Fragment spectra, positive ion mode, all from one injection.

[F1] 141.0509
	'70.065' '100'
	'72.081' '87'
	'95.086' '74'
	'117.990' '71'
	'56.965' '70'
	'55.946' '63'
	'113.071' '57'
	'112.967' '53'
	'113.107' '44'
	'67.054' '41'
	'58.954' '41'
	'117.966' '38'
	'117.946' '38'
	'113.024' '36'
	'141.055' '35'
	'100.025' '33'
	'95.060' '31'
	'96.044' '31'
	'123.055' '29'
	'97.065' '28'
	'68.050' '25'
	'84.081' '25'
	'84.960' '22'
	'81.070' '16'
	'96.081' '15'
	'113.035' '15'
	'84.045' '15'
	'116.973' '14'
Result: Formula: undetermined. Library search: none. Eluted at 0.9 min.

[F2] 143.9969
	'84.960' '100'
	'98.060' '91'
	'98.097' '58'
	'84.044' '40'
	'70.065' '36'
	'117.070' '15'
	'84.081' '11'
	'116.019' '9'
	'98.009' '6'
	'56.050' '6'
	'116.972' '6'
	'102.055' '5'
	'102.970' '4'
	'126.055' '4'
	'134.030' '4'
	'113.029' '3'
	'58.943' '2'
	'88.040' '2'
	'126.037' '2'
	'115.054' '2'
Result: Formula: undetermined. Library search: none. Eluted at 1.2 min.

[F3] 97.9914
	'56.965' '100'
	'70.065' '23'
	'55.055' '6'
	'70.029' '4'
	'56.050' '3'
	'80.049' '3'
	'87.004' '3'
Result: Probably not a sample metabolite as such: magnesium adduct ion, MgC2H4NS+. A better scan would help confirm this. Eluted at 1.3 min.

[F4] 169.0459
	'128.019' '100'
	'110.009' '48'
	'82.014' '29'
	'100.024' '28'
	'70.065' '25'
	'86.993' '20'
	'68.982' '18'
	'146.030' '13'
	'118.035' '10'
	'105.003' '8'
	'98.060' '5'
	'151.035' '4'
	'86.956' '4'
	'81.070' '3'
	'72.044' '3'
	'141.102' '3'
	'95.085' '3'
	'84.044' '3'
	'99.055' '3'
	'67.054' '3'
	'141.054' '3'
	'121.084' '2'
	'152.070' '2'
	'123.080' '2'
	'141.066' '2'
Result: Formula: undetermined. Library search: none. Eluted at 1.4 min.

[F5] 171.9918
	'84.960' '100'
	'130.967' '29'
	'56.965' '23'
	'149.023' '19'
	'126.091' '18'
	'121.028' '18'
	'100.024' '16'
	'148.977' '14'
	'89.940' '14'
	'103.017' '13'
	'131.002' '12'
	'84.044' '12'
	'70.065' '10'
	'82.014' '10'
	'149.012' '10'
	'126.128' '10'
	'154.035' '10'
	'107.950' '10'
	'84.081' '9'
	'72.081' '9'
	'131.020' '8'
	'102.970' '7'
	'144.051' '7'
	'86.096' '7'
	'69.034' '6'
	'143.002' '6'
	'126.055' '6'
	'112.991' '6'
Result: Formula: undetermined. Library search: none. Eluted at 1.1 min.

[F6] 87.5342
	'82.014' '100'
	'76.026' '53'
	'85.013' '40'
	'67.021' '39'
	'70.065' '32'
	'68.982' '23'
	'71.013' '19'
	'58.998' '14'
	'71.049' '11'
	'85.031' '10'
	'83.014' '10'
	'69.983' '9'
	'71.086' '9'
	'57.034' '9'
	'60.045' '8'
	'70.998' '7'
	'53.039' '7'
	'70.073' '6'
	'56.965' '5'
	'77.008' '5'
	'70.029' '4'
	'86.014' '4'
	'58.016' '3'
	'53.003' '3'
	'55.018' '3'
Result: Formula: undetermined. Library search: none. Eluted at 1.5 min.

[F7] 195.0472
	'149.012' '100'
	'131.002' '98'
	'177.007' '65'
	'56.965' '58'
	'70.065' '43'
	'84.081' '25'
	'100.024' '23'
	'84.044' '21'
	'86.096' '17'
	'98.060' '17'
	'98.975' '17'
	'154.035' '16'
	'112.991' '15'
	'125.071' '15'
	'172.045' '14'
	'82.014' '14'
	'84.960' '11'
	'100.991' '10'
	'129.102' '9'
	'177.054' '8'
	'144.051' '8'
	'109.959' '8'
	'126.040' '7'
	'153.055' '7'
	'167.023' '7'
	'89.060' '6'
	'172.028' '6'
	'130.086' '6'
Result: Probably not a sample metabolite as such: calcium adduct ion, CaC4H15N2O2S+. Eluted at 0.8 min.

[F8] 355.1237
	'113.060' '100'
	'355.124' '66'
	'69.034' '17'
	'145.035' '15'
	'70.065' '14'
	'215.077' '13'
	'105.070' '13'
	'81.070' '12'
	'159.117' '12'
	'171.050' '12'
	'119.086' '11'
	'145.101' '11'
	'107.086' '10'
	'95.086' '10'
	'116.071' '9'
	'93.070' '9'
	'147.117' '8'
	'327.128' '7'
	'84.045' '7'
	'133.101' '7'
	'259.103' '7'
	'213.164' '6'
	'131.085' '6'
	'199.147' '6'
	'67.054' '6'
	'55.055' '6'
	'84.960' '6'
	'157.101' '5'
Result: Small ions: 147.117 C11H15+, 145.101 C11H13+, 133.101 C10H13+, 131.085 C10H11+, 119.086 C9H11+, 116.071 C5H10NO2+, 113.060 C6H9O2+, 107.086 C8H11+, 105.070 C8H9+, 95.086 C7H11+, 93.070 C7H9+, 84.045 C4H6NO+, 81.070 C6H9+, 70.065 C4H8N+, 69.034 C4H5O+, 67.054 C5H7+, 55.055 C4H7+. Formula candidates: C16H24N2O3PS+ 0.09. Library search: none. Eluted at 1.0 min.

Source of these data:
Organism: Mus musculus
Mass spectrometer: Q Exactive
Study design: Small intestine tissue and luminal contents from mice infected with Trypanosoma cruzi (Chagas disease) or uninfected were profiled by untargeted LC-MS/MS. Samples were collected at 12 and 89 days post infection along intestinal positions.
This injection: material: small intestine contents; time: 89 days post infection; method: C8 reverse phase, positive mode, Q Exactive ddMS2; treatment: Trypanosoma cruzi infection
Dataset: Mice GIMap Small-Intestine Positive
MassIVE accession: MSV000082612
